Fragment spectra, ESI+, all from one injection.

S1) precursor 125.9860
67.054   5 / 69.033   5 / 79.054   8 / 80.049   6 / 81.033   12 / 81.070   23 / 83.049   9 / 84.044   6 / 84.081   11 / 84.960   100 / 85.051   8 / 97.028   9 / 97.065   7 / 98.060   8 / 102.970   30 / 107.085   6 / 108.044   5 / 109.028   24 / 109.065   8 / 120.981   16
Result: Reads as calcium adduct ion (CaC3H4NO2+). RT = 60 s

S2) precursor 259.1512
163.072   61 C6H7N6+ (C3H12O3 lost) / 195.099   100 C7H11N6O+ (C2H8O2 lost) / 227.125   15 C8H15N6O2+ (CH4O lost)
Result: C9H19N6O3+; most likely C9H18N6O3 as [M+H]+. No structure assigned. A better scan would help confirm this. RT = 60 s.
Structure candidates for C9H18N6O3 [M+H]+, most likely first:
  COCNc1nc(NCOC)nc(NCOC)n1: 0.37
  COCNc1nc(N)nc(N(COC)COC)n1: 0.20
  something else: 0.43

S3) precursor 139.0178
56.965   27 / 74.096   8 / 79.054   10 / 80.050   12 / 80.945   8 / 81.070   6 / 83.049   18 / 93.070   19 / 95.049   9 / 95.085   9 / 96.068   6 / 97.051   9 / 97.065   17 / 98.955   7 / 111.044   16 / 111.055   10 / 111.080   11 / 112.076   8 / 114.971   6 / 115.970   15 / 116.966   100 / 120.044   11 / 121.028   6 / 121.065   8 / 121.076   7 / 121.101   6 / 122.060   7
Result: No confident match or formula. RT = 61 s

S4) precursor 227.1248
151.072   11 / 157.993   7 / 163.072   100 C6H7N6+ (C2H8O2 lost) / 165.088   43 C6H9N6+ (C2H6O2 lost) / 167.977   4 / 181.085   12 / 185.987   9 / 195.099   75 C7H11N6O+ (CH4O lost) / 199.019   13
Result: Tentative composition C8H15N6O2+. Another ion of the same compound would help confirm this. RT = 61 s

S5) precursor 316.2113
85.065   3 C5H9O+ / 102.091   7 C5H12NO+ / 115.039   3 C5H7O3+ / 123.117   4 C9H15+ / 159.065   12 C7H11O4+ / 176.091   18 C7H14NO4+ / 216.123   60 C10H18NO4+ / 217.126   3 / 316.211   100 precursor
Result: [M+H]+ of C16H29NO5; best candidate, uncertain: COC(=O)CCC(=O)OCCN1C(C)(C)CC(O)CC1(C)C. RT = 61 s.
Structure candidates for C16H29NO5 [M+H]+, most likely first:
  COC(=O)CCC(=O)OCCN1C(C)(C)CC(O)CC1(C)C: 0.66
  C=C(CC(=O)OC)OOCCN1C(C)(C)CC(O)CC1(C)C: 0.06
  COC(=O)CCC(=O)OCCN1C(C)(C)CCC(O)C1(C)C: 0.03
  something else: 0.25

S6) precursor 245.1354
151.072   43 / 163.072   10 C6H7N6+ (C2H10O3 lost) / 165.088   100 C6H9N6+ (C2H8O3 lost) / 181.083   12 C6H9N6O+ (C2H8O2 lost) / 183.099   5 C6H11N6O+ (C2H6O2 lost) / 195.099   80 C7H11N6O+ (CH6O2 lost) / 213.109   9 C7H13N6O2+ (CH4O lost) / 227.125   23 C8H15N6O2+ (H2O lost)
Result: C8H17N6O3+; most likely C8H16N6O3 as [M+H]+. No structure assigned. RT = 62 s.
Structure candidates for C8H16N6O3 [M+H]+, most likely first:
  COCNc1nc(NCO)nc(NCOC)n1: 0.30
  COCN(COC)c1nc(N)nc(NCO)n1: 0.18
  something else: 0.52

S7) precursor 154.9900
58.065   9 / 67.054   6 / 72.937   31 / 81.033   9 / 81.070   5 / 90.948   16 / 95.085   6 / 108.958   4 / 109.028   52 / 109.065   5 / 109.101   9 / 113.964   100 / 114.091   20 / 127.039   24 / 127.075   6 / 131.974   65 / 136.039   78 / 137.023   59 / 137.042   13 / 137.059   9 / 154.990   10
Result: Reads as iron adduct ion (FeC4H7N2O+). RT = 62 s

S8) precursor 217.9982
72.081   4 / 87.026   4 / 104.053   5 / 128.951   22 C3ClFNaO+ (C3H7NO2 lost) / 131.974   4 / 132.048   11 / 137.060   21 / 146.961   16 / 156.065   4 / 176.972   100 C4H4ClFNaO3+ (C2H3N lost) / 177.978   5 / 183.065   10 / 190.053   5 / 194.982   51 / 199.053   5 / 200.038   5 / 217.998   9 precursor
Result: Tentative composition C6H7ClFNNaO3+. A better scan would help confirm this. RT = 62 s

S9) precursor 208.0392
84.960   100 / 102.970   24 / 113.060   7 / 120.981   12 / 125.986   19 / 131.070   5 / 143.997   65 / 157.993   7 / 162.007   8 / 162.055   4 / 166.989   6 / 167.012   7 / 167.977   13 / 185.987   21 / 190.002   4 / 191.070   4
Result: Reads as calcium adduct ion (CaC7H10N3O2+). RT = 63 s

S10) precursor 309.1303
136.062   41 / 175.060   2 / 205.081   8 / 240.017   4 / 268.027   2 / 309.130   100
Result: The ion is C14H22NaO6+. Another ion of the same compound would help confirm this. RT = 63 s

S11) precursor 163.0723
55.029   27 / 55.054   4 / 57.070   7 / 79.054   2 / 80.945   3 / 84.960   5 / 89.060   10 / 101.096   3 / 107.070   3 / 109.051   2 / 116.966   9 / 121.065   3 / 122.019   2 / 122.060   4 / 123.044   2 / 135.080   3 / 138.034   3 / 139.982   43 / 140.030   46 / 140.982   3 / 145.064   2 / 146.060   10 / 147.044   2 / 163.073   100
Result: Low-mass fragments fit 122.060 C7H8NO+, 121.065 C8H9O+, 107.070 C4H11O3+, 89.060 C4H9O2+, 57.070 C4H9+, 55.054 C4H7+, 55.029 C2H3N2+. Often a marker: 89.060 (polyethylene glycol unit); isomers are possible. RT = 64 s

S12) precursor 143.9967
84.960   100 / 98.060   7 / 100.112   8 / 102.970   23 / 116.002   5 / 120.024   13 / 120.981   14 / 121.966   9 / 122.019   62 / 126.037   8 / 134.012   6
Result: Not annotated. RT = 64 s

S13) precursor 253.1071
60.044   6 / 74.096   47 / 82.026   17 / 83.049   6 C5H7O+ / 90.977   27 / 95.086   5 C7H11+ / 101.060   7 C5H9O2+ / 123.043   5 C7H7O2+ / 147.044   9 C9H7O2+ / 147.080   7 C10H11O+ / 152.071   10 / 161.095   5 C11H13O+ (C2H4O4 lost) / 171.080   5 C12H11O+ (CH6O4 lost) / 175.075   54 C11H11O2+ (C2H6O3 lost) / 189.091   98 C12H13O2+ (CH2O2 + H2O lost) / 191.065   5 / 193.085   18 C11H13O3+ (C2H4O2 lost) / 194.082   26 / 199.075   21 C13H11O2+ (3 H2O lost) / 207.102   7 C12H15O3+ (CH2O2 lost) / 211.060   5 C10H11O5+ (C3H6 lost) / 211.941   5 / 212.128   17 / 217.086   100 C13H13O3+ (2 H2O lost) / 229.952   5 / 235.095   92 C13H15O4+ (H2O lost) / 236.101   8 / 253.105   46 precursor
Result: C13H17O5+; most likely C13H16O5 as [M+H]+. No structure assigned. RT = 65 s

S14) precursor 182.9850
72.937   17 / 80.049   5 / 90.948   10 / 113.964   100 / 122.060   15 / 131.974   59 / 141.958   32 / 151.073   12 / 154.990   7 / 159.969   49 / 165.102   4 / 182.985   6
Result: Likely inorganic or metal-containing ion. RT = 66 s

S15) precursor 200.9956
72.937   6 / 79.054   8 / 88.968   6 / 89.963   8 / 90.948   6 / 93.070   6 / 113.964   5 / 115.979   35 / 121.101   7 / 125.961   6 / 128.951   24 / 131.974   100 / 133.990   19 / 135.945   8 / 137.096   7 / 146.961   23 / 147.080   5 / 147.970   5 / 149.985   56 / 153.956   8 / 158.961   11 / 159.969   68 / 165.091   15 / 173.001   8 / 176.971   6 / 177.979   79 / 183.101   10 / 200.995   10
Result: Likely inorganic or metal-containing ion. RT = 67 s

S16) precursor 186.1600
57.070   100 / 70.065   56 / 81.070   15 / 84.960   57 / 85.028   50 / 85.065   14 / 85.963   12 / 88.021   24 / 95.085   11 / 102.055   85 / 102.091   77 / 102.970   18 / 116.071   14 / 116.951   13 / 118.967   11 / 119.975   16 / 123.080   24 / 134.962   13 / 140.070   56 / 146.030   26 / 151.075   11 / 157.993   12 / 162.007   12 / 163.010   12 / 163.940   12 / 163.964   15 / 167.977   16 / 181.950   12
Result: Low-mass fragments fit 102.091 C5H12NO+, 95.085 C7H11+, 85.065 C5H9O+, 81.070 C6H9+, 70.065 C4H8N+, 57.070 C4H9+. Often a marker: 70.065 (proline immonium); isomers are possible. RT = 67 s

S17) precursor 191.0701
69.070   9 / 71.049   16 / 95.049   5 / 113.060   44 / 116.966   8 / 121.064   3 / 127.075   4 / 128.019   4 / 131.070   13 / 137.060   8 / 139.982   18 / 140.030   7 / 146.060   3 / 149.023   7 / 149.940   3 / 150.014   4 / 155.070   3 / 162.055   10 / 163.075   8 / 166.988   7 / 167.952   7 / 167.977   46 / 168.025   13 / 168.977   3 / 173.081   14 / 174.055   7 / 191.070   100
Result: The ion is C11H11O3+. A better scan would help confirm this. RT = 67 s

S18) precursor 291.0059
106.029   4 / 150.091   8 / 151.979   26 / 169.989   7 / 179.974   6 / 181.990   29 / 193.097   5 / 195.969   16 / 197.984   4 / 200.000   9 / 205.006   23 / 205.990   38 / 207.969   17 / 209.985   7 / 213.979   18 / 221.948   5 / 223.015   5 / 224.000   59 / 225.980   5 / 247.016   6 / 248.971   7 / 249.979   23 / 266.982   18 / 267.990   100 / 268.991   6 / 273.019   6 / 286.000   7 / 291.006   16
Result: Reads as iron adduct ion (FeC11H11N2O4+). RT = 68 s

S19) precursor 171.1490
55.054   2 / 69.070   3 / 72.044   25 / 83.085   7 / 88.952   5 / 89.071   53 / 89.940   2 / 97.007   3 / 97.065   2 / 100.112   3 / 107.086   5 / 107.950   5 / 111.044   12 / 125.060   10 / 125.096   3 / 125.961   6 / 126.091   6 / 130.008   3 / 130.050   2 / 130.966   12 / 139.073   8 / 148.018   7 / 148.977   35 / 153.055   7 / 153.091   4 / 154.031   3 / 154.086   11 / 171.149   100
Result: [M+H]+ of C9H18N2O; best candidate, uncertain: 3-Cyclohexyl-1,1-dimethylurea, CN(C)C(=O)NC1CCCCC1. RT = 68 s

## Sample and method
Species: Alternaria
MS platform: Q Exactive
Method: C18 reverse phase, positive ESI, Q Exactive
Material: fungal culture extract
Time: 3 weeks
Extract: ethyl acetate
Dataset: Chemical and Genetic Fungal Diversity
